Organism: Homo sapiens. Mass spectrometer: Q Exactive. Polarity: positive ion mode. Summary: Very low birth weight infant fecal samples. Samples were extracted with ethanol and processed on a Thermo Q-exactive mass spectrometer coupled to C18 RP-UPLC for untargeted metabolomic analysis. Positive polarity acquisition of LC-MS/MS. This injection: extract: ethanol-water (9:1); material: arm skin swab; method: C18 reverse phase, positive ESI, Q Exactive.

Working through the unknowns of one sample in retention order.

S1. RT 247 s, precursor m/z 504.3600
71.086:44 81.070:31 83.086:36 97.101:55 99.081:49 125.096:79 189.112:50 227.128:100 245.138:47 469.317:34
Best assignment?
Small ions: 97.101 C7H13+, 83.086 C6H11+, 81.070 C6H9+, 71.086 C5H11+. Formula: undetermined. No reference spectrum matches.

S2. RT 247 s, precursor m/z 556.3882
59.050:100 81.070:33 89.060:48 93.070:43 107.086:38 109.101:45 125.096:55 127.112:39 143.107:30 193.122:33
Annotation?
Tentative composition C30H54NO8+. This ion alone may not settle the call. Estimated probability 0.59.
Annotated peaks: 193.122 C12H17O2+; 143.107 C8H15O2+; 127.112 C8H15O+; 109.101 C8H13+; 107.086 C8H11+; 93.070 C7H9+; 81.070 C6H9+; 59.050 C3H7O+

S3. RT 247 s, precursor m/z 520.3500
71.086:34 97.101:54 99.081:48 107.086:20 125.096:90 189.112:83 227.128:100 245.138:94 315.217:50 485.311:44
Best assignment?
Ion C26H50NO9+, likely [M+NH4]+ of C26H46O9; structure open. Estimated probability 0.78.
Annotated peaks: 485.311 C26H45O8+ loss of H2O + NH3; 315.217 C17H31O5+; 245.138 C12H21O5+; 227.128 C12H19O4+; 189.112 C9H17O4+; 107.086 C8H11+; 99.081 C6H11O+; 97.101 C7H13+; 71.086 C5H11+

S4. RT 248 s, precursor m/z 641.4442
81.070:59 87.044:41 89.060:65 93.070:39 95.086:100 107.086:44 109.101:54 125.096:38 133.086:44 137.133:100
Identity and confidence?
Tentative formulas, best first: C32H65O12+ 0.58. The first would be C32H64O12 as [M+H]+. If C32H65O12+: assigned ions: 137.133 C10H17+, 133.086 C6H13O3+, 109.101 C8H13+, 107.086 C8H11+, 95.086 C7H11+, 93.070 C7H9+, 89.060 C4H9O2+, 87.044 C4H7O2+, 81.070 C6H9+. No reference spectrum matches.

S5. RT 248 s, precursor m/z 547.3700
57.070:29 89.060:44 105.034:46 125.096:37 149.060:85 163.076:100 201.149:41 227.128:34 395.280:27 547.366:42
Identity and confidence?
Small ions: 89.060 C4H9O2+, 57.070 C4H9+. Formula: undetermined. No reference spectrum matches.

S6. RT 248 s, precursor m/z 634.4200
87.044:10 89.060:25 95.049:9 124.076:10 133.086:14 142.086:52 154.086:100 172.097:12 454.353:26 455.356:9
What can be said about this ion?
Small ions: 89.060 C4H9O2+, 87.044 C4H7O2+. Formula: undetermined. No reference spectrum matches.

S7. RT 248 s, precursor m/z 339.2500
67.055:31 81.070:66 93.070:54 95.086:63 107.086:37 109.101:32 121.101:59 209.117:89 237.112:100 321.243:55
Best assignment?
Ion C20H35O4+, likely [M+H]+ of C20H34O4; structure open. Estimated probability 0.86.
Annotated peaks: 321.243 C20H33O3+ loss of H2O; 209.117 C12H17O3+; 109.101 C8H13+; 107.086 C8H11+; 95.086 C7H11+; 93.070 C7H9+; 81.070 C6H9+; 67.055 C5H7+

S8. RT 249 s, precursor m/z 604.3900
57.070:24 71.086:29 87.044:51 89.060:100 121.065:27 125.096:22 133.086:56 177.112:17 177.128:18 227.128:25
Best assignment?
[M+NH4]+ of C34H50O8; best candidate, uncertain: Cc1cc(CCC(=O)OCCOCCOCCOC(=O)CCc2cc(C)c(O)c(C(C)(C)C)c2)cc(C(C)(C)C)c1O. This scan alone may not settle the call. Estimated probability 0.57.
Annotated peaks: 227.128 C12H19O4+; 177.128 C12H17O+; 121.065 C8H9O+; 87.044 C4H7O2+; 71.086 C5H11+; 57.070 C4H9+
Chance of each structure for C34H50O8 [M+NH4]+: Cc1cc(CCC(=O)OCCOCCOCCOC(=O)CCc2cc(C)c(O)c(C(C)(C)C)c2)cc(C(C)(C)C)c1O 57%; not listed 43%

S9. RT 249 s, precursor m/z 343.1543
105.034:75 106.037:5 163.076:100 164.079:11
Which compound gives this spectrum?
[M+H]+ of C20H22O5; best candidate, uncertain: Di(propylene glycol) dibenzoate, CC(COCC(C)OC(=O)c1ccccc1)OC(=O)c1ccccc1. Likely class: Benzene and substituted derivatives. Estimated probability 0.61.
Annotated peaks: 163.076 C10H11O2+; 105.034 C7H5O+
Chance of each structure for C20H22O5 [M+H]+: Di(propylene glycol) dibenzoate, CC(COCC(C)OC(=O)c1ccccc1)OC(=O)c1ccccc1 61%; 2-(2-benzoyloxypropoxy)propyl benzoate, CC(COC(=O)c1ccccc1)OCC(C)OC(=O)c1ccccc1 11%; 3-(3-benzoyloxypropoxy)propyl benzoate, O=C(OCCCOCCCOC(=O)c1ccccc1)c1ccccc1 10%; 2-(1-benzoyloxypropan-2-yloxy)propyl benzoate, CC(COC(=O)c1ccccc1)OC(C)COC(=O)c1ccccc1 9%; not listed 9%

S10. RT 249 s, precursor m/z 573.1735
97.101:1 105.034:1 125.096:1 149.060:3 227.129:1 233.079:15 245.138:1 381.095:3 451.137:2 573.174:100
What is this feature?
Ion C30H30NaO10+, likely [M+Na]+ of C30H30O10; structure open. Estimated probability 0.80.
Annotated peaks: 573.174 C30H30NaO10+ precursor; 233.079 C11H14NaO4+; 227.129 C12H19O4+; 149.060 C9H9O2+; 105.034 C7H5O+; 97.101 C7H13+
Chance of each structure for C30H30O10 [M+Na]+: O=C(OCCOCCOC(=O)c1ccccc1C(=O)OCCOCCOC(=O)c1ccccc1)c1ccccc1 (in silico) 22%; not listed 78%

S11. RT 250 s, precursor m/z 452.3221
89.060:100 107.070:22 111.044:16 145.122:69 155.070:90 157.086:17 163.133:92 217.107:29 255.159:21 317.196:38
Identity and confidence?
Likely Bis[2-(2-butoxyethoxy)ethyl] hexandioate, CCCCOCCOCCOC(=O)CCCCC(=O)OCCOCCOCCCC (C22H42O8, [M+NH4]+). Estimated probability 0.71.
Annotated peaks: 217.107 C10H17O5+; 163.133 C8H19O3+; 157.086 C8H13O3+; 155.070 C8H11O3+; 145.122 C8H17O2+; 111.044 C6H7O2+; 107.070 C4H11O3+; 89.060 C4H9O2+
Chance of each structure for C22H42O8 [M+NH4]+: Bis[2-(2-butoxyethoxy)ethyl] hexandioate, CCCCOCCOCCOC(=O)CCCCC(=O)OCCOCCOCCCC 71%; bis[2-(2-butoxyethoxy)ethyl] 2-propylpropanedioate, CCCCOCCOCCOC(=O)C(CCC)C(=O)OCCOCCOCCCC 3%; not listed 26%

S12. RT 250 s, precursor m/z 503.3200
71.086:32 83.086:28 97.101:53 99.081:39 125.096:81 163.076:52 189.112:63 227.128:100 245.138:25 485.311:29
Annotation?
Neutral losses: H2O to 485.311. Small ions: 97.101 C7H13+, 83.086 C6H11+, 71.086 C5H11+. Formula: undetermined. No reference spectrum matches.

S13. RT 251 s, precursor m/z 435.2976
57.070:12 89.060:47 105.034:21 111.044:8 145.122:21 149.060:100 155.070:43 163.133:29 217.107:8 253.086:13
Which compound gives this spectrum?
[M+H]+ of C22H42O8; probably Bis[2-(2-butoxyethoxy)ethyl] hexandioate, CCCCOCCOCCOC(=O)CCCCC(=O)OCCOCCOCCCC or a near isomer. Estimated probability 0.78.
Annotated peaks: 217.107 C10H17O5+; 163.133 C8H19O3+; 155.070 C8H11O3+; 149.060 C9H9O2+; 145.122 C8H17O2+; 111.044 C6H7O2+; 105.034 C7H5O+; 89.060 C4H9O2+; 57.070 C4H9+
Chance of each structure for C22H42O8 [M+H]+: Bis[2-(2-butoxyethoxy)ethyl] hexandioate, CCCCOCCOCCOC(=O)CCCCC(=O)OCCOCCOCCCC 42%; bis[2-[2-(2-methylpropoxy)ethoxy]ethyl] hexanedioate, CC(C)COCCOCCOC(=O)CCCCC(=O)OCCOCCOCC(C)C 3%; not listed 55%

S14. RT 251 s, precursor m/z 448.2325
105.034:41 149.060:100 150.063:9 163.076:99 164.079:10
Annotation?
Ion C24H34NO7+, likely [M+NH4]+ of C24H30O7; structure open. Likely class: Benzene and substituted derivatives. Estimated probability 0.80.
Annotated peaks: 163.076 C10H11O2+; 149.060 C9H9O2+; 105.034 C7H5O+

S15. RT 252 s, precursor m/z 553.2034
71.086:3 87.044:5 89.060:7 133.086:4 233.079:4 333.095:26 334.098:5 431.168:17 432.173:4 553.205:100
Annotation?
Tentative composition C28H34NaO10+. This scan alone may not settle the call. Estimated probability 0.71.
Annotated peaks: 553.205 C28H34NaO10+ precursor; 333.095 C15H18NaO7+; 233.079 C11H14NaO4+; 133.086 C6H13O3+; 89.060 C4H9O2+; 87.044 C4H7O2+; 71.086 C5H11+

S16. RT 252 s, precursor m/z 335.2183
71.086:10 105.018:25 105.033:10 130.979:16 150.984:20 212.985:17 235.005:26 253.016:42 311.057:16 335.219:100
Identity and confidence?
Ion C18H32NaO4+, likely [M+Na]+ of C18H32O4; structure open.

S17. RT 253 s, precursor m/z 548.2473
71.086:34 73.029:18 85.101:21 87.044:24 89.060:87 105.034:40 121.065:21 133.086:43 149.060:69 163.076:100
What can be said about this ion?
Ion C28H38NO10+, likely [M+NH4]+ of C28H34O10; structure open. This scan alone may not settle the call. Estimated probability 0.88.
Annotated peaks: 163.076 C10H11O2+; 149.060 C9H9O2+; 133.086 C6H13O3+; 121.065 C8H9O+; 105.034 C7H5O+; 89.060 C4H9O2+; 87.044 C4H7O2+; 85.101 C6H13+; 73.029 C3H5O2+; 71.086 C5H11+

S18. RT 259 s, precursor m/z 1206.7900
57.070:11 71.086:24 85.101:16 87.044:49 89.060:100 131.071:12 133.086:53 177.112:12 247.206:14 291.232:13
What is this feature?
Likely CCCCCCCCCc1ccc(OCCOCCOCCOCCOCCOCCOCCOCCOCCOCCOCCOCCOCCOCCOCCOCCOCCOCCOCCOCCOCCOCCO)cc1 (C59H112O23, [M+NH4]+). Estimated probability 0.70.
Annotated peaks: 291.232 C19H31O2+; 247.206 C17H27O+; 177.112 C8H17O4+; 133.086 C6H13O3+; 131.071 C6H11O3+; 89.060 C4H9O2+; 87.044 C4H7O2+; 85.101 C6H13+; 71.086 C5H11+; 57.070 C4H9+
Chance of each structure for C59H112O23 [M+NH4]+: CCCCCCCCCc1ccc(OCCOCCOCCOCCOCCOCCOCCOCCOCCOCCOCCOCCOCCOCCOCCOCCOCCOCCOCCOCCOCCOCCO)cc1 70%; not listed 30%

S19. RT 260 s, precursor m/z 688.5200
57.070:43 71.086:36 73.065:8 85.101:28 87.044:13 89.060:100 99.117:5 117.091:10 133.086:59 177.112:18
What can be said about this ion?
[M+NH4]+ of C34H70O12; a weak lead is CCCCCCCCCCCCOCCOCCOCCOCCOCCOCCOCCOCCOCCOCCOCCO or something close to it. Likely class: Organooxygen compounds. Estimated probability 0.57.
Annotated peaks: 177.112 C8H17O4+; 133.086 C6H13O3+; 117.091 C6H13O2+; 99.117 C7H15+; 89.060 C4H9O2+; 87.044 C4H7O2+; 85.101 C6H13+; 73.065 C4H9O+; 71.086 C5H11+; 57.070 C4H9+
Chance of each structure for C34H70O12 [M+NH4]+: CCCCCCCCCCCCOCCOCCOCCOCCOCCOCCOCCOCCOCCOCCOCCO 57%; not listed 43%

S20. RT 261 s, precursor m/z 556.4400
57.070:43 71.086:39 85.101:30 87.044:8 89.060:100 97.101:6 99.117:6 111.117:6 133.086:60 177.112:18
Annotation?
[M+NH4]+ of C28H58O9; probably Octaethylene glycol monododecyl ether, CCCCCCCCCCCCOCCOCCOCCOCCOCCOCCOCCOCCO or a near isomer. Likely class: Organooxygen compounds. Estimated probability 0.73.
Annotated peaks: 177.112 C8H17O4+; 133.086 C6H13O3+; 111.117 C8H15+; 99.117 C7H15+; 97.101 C7H13+; 89.060 C4H9O2+; 87.044 C4H7O2+; 85.101 C6H13+; 71.086 C5H11+; 57.070 C4H9+
Chance of each structure for C28H58O9 [M+NH4]+: Octaethylene glycol monododecyl ether, CCCCCCCCCCCCOCCOCCOCCOCCOCCOCCOCCOCCO 73%; not listed 27%

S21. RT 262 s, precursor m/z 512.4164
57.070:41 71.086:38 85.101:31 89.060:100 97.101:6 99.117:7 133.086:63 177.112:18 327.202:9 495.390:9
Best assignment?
[M+NH4]+ of C26H54O8; a weak lead is Dodecylheptaglycol, CCCCCCCCCCCCOCCOCCOCCOCCOCCOCCOCCO or something close to it. Likely class: Organooxygen compounds. Estimated probability 0.54.
Annotated peaks: 495.390 C26H55O8+ loss of NH3; 327.202 C14H31O8+; 177.112 C8H17O4+; 133.086 C6H13O3+; 99.117 C7H15+; 97.101 C7H13+; 89.060 C4H9O2+; 85.101 C6H13+; 71.086 C5H11+; 57.070 C4H9+
Chance of each structure for C26H54O8 [M+NH4]+: Dodecylheptaglycol, CCCCCCCCCCCCOCCOCCOCCOCCOCCOCCOCCO 54%; not listed 46%

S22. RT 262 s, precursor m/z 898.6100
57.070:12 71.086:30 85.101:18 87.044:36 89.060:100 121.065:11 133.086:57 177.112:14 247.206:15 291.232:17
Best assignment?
[M+NH4]+ of C45H84O16; a weak lead is CCCCCCCCCc1ccc(OCCOCCOCCOCCOCCOCCOCCOCCOCCOCCOCCOCCOCCOCCOCCO)cc1 or something close to it. Estimated probability 0.52.
Annotated peaks: 291.232 C19H31O2+; 247.206 C17H27O+; 177.112 C8H17O4+; 133.086 C6H13O3+; 121.065 C8H9O+; 89.060 C4H9O2+; 87.044 C4H7O2+; 85.101 C6H13+; 71.086 C5H11+; 57.070 C4H9+
Chance of each structure for C45H84O16 [M+NH4]+: CCCCCCCCCc1ccc(OCCOCCOCCOCCOCCOCCOCCOCCOCCOCCOCCOCCOCCOCCOCCO)cc1 39%; CCC(C)CCC(CC)c1ccc(OCCOCCOCCOCCOCCOCCOCCOCCOCCOCCOCCOCCOCCOCCOCCO)cc1 4%; not listed 57%

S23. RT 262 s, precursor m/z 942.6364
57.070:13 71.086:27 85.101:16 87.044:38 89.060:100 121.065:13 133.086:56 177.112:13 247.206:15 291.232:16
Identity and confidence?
[M+NH4]+ of C47H88O17; a weak lead is CCCCCCCCCc1ccc(OCCOCCOCCOCCOCCOCCOCCOCCOCCOCCOCCOCCOCCOCCOCCOCCO)cc1 or something close to it. Estimated probability 0.52.
Annotated peaks: 291.232 C19H31O2+; 247.206 C17H27O+; 177.112 C8H17O4+; 133.086 C6H13O3+; 121.065 C8H9O+; 89.060 C4H9O2+; 87.044 C4H7O2+; 85.101 C6H13+; 71.086 C5H11+; 57.070 C4H9+
Chance of each structure for C47H88O17 [M+NH4]+: CCCCCCCCCc1ccc(OCCOCCOCCOCCOCCOCCOCCOCCOCCOCCOCCOCCOCCOCCOCCOCCO)cc1 37%; CCCCCCC(C)(C)c1ccc(OCCOCCOCCOCCOCCOCCOCCOCCOCCOCCOCCOCCOCCOCCOCCOCCO)cc1 7%; CCCCCC(C)(CC)c1ccc(OCCOCCOCCOCCOCCOCCOCCOCCOCCOCCOCCOCCOCCOCCOCCOCCO)cc1 6%; CCCC(C)(CC(C)C)c1ccc(OCCOCCOCCOCCOCCOCCOCCOCCOCCOCCOCCOCCOCCOCCOCCOCCO)cc1 6%; not listed 44%

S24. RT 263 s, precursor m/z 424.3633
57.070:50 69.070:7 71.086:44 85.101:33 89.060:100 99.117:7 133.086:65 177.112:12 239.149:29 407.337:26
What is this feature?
[M+NH4]+ of C22H46O6; a weak lead is Laureth-5, CCCCCCCCCCCCOCCOCCOCCOCCOCCO or something close to it. Likely class: Organooxygen compounds. Estimated probability 0.68.
Annotated peaks: 407.337 C22H47O6+ loss of NH3; 239.149 C10H23O6+; 99.117 C7H15+; 85.101 C6H13+; 71.086 C5H11+; 69.070 C5H9+; 57.070 C4H9+
Chance of each structure for C22H46O6 [M+NH4]+: Laureth-5, CCCCCCCCCCCCOCCOCCOCCOCCOCCO 68%; CCCCCC(C)CCCCCOCCOCCOCCOCCOCCO 7%; CCCCCCCCC(C)CCOCCOCCOCCOCCOCCO 6%; CCCCCCC(C)CCCCOCCOCCOCCOCCOCCO 3%; not listed 16%

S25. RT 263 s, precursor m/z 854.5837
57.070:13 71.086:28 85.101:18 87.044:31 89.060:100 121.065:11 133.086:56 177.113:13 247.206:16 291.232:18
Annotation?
[M+NH4]+ of C43H80O15; a weak lead is CCCCCCCCCc1ccc(OCCOCCOCCOCCOCCOCCOCCOCCOCCOCCOCCOCCOCCOCCO)cc1 or something close to it. Likely class: Phenol ethers. Estimated probability 0.52.
Annotated peaks: 291.232 C19H31O2+; 247.206 C17H27O+; 177.113 C8H17O4+; 133.086 C6H13O3+; 121.065 C8H9O+; 89.060 C4H9O2+; 87.044 C4H7O2+; 85.101 C6H13+; 71.086 C5H11+; 57.070 C4H9+
Chance of each structure for C43H80O15 [M+NH4]+: CCCCCCCCCc1ccc(OCCOCCOCCOCCOCCOCCOCCOCCOCCOCCOCCOCCOCCOCCO)cc1 33%; CCC(C)CCC(CC)c1ccc(OCCOCCOCCOCCOCCOCCOCCOCCOCCOCCOCCOCCOCCOCCO)cc1 6%; CCCCCCC(C)(C)c1ccc(OCCOCCOCCOCCOCCOCCOCCOCCOCCOCCOCCOCCOCCOCCO)cc1 4%; not listed 57%

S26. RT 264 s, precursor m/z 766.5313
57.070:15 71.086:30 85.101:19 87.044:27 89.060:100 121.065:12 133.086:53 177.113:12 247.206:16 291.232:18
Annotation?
[M+NH4]+ of C39H72O13; a weak lead is CCCCCCCCCc1ccc(OCCOCCOCCOCCOCCOCCOCCOCCOCCOCCOCCOCCO)cc1 or something close to it. Estimated probability 0.52.
Annotated peaks: 291.232 C19H31O2+; 247.206 C17H27O+; 177.113 C8H17O4+; 133.086 C6H13O3+; 121.065 C8H9O+; 89.060 C4H9O2+; 87.044 C4H7O2+; 85.101 C6H13+; 71.086 C5H11+; 57.070 C4H9+
Chance of each structure for C39H72O13 [M+NH4]+: CCCCCCCCCc1ccc(OCCOCCOCCOCCOCCOCCOCCOCCOCCOCCOCCOCCO)cc1 33%; CCCCCCC(C)(C)c1ccc(OCCOCCOCCOCCOCCOCCOCCOCCOCCOCCOCCOCCO)cc1 4%; not listed 63%

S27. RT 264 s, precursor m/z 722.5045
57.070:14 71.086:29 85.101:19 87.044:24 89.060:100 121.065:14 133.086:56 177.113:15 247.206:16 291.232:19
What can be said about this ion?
[M+NH4]+ of C37H68O12; a weak lead is CCCCCCCCCc1ccc(OCCOCCOCCOCCOCCOCCOCCOCCOCCOCCOCCO)cc1 or something close to it. Likely class: Phenol ethers. Estimated probability 0.53.
Annotated peaks: 291.232 C19H31O2+; 247.206 C17H27O+; 177.113 C8H17O4+; 133.086 C6H13O3+; 121.065 C8H9O+; 89.060 C4H9O2+; 87.044 C4H7O2+; 85.101 C6H13+; 71.086 C5H11+; 57.070 C4H9+
Chance of each structure for C37H68O12 [M+NH4]+: CCCCCCCCCc1ccc(OCCOCCOCCOCCOCCOCCOCCOCCOCCOCCOCCO)cc1 37%; CCCCCCC(C)(C)c1ccc(OCCOCCOCCOCCOCCOCCOCCOCCOCCOCCOCCO)cc1 11%; CCC(C)CCC(CC)c1ccc(OCCOCCOCCOCCOCCOCCOCCOCCOCCOCCOCCO)cc1 6%; not listed 46%

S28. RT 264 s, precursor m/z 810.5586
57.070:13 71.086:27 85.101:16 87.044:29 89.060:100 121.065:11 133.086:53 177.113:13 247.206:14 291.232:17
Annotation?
[M+NH4]+ of C41H76O14; a weak lead is CCCCCCCCCc1ccc(OCCOCCOCCOCCOCCOCCOCCOCCOCCOCCOCCOCCOCCO)cc1 or something close to it. Estimated probability 0.52.
Annotated peaks: 291.232 C19H31O2+; 247.206 C17H27O+; 177.113 C8H17O4+; 133.086 C6H13O3+; 121.065 C8H9O+; 89.060 C4H9O2+; 87.044 C4H7O2+; 85.101 C6H13+; 71.086 C5H11+; 57.070 C4H9+
Chance of each structure for C41H76O14 [M+NH4]+: CCCCCCCCCc1ccc(OCCOCCOCCOCCOCCOCCOCCOCCOCCOCCOCCOCCOCCO)cc1 23%; CCCCCCC(C)(C)c1ccc(OCCOCCOCCOCCOCCOCCOCCOCCOCCOCCOCCOCCOCCO)cc1 5%; CCC(C)CCC(CC)c1ccc(OCCOCCOCCOCCOCCOCCOCCOCCOCCOCCOCCOCCOCCO)cc1 5%; CCCCCC(C)(CC)c1ccc(OCCOCCOCCOCCOCCOCCOCCOCCOCCOCCOCCOCCOCCO)cc1 3%; not listed 64%

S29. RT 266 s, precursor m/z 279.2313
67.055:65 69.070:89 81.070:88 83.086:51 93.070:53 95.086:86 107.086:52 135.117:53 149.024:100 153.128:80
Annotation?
Ion formula C18H31O2+; adduct and structure open. Estimated probability 1.00.
Annotated peaks: 153.128 C10H17O+; 135.117 C10H15+; 107.086 C8H11+; 95.086 C7H11+; 93.070 C7H9+; 83.086 C6H11+; 81.070 C6H9+; 69.070 C5H9+; 67.055 C5H7+

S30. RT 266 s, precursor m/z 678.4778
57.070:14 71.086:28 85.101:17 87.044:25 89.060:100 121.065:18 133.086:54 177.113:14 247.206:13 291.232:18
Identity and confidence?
[M+NH4]+ of C35H64O11; a weak lead is CCCCCCCCCc1ccc(OCCOCCOCCOCCOCCOCCOCCOCCOCCOCCO)cc1 or something close to it. Estimated probability 0.52.
Annotated peaks: 291.232 C19H31O2+; 247.206 C17H27O+; 177.113 C8H17O4+; 133.086 C6H13O3+; 121.065 C8H9O+; 89.060 C4H9O2+; 87.044 C4H7O2+; 85.101 C6H13+; 71.086 C5H11+; 57.070 C4H9+
Chance of each structure for C35H64O11 [M+NH4]+: CCCCCCCCCc1ccc(OCCOCCOCCOCCOCCOCCOCCOCCOCCOCCO)cc1 17%; CCCCCCC(C)(C)c1ccc(OCCOCCOCCOCCOCCOCCOCCOCCOCCOCCO)cc1 14%; CC(C)CC(C)CC(C)c1ccc(OCCOCCOCCOCCOCCOCCOCCOCCOCCOCCO)cc1 6%; not listed 63%

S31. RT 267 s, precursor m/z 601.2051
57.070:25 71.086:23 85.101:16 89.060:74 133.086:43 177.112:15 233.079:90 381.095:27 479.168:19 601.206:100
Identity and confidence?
Ion C32H34NaO10+, likely [M+Na]+ of C32H34O10; structure open. This ion alone may not settle the call. Estimated probability 0.84.
Annotated peaks: 601.206 C32H34NaO10+ precursor; 233.079 C11H14NaO4+; 177.112 C8H17O4+; 133.086 C6H13O3+; 89.060 C4H9O2+; 85.101 C6H13+; 71.086 C5H11+; 57.070 C4H9+

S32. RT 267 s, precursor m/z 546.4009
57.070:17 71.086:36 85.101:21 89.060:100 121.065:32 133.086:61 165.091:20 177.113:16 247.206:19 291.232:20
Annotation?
[M+NH4]+ of C29H52O8; a weak lead is CCCCCCCCCc1ccc(OCCOCCOCCOCCOCCOCCOCCO)cc1 or something close to it. Likely class: Benzene and substituted derivatives. Estimated probability 0.52.
Annotated peaks: 291.232 C19H31O2+; 247.206 C17H27O+; 165.091 C10H13O2+; 121.065 C8H9O+; 85.101 C6H13+; 71.086 C5H11+; 57.070 C4H9+
Chance of each structure for C29H52O8 [M+NH4]+: CCCCCCCCCc1ccc(OCCOCCOCCOCCOCCOCCOCCO)cc1 22%; CCCCCCC(C)(C)c1ccc(OCCOCCOCCOCCOCCOCCOCCO)cc1 18%; not listed 60%

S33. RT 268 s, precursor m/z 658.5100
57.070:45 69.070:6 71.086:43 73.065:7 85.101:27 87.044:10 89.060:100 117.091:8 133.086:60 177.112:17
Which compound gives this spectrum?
[M+NH4]+ of C33H68O11; a weak lead is C13-Alcohol-10-ethoxylate, CCCCCCCCCCCCCOCCOCCOCCOCCOCCOCCOCCOCCOCCOCCO or something close to it. Likely class: Organooxygen compounds. Estimated probability 0.53.
Annotated peaks: 177.112 C8H17O4+; 133.086 C6H13O3+; 117.091 C6H13O2+; 89.060 C4H9O2+; 87.044 C4H7O2+; 85.101 C6H13+; 73.065 C4H9O+; 71.086 C5H11+; 69.070 C5H9+; 57.070 C4H9+
Chance of each structure for C33H68O11 [M+NH4]+: C13-Alcohol-10-ethoxylate, CCCCCCCCCCCCCOCCOCCOCCOCCOCCOCCOCCOCCOCCOCCO 38%; CC(C)CCCCCCCCCCOCCOCCOCCOCCOCCOCCOCCOCCOCCOCCO 4%; not listed 58%

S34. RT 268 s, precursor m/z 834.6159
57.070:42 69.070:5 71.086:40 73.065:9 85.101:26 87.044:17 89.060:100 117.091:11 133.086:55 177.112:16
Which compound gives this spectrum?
Ion C41H88NO15+, likely [M+NH4]+ of C41H84O15; structure open. Estimated probability 0.83.
Annotated peaks: 177.112 C8H17O4+; 133.086 C6H13O3+; 117.091 C6H13O2+; 89.060 C4H9O2+; 87.044 C4H7O2+; 85.101 C6H13+; 73.065 C4H9O+; 71.086 C5H11+; 69.070 C5H9+; 57.070 C4H9+
Chance of each structure for C41H84O15 [M+NH4]+: CCCCCCCCCCCCCOCCOCCOCCOCCOCCOCCOCCOCCOCCOCCOCCOCCOCCOCCO 28%; CC(C)CCCCCCCCCCOCCOCCOCCOCCOCCOCCOCCOCCOCCOCCOCCOCCOCCOCCO 6%; not listed 66%
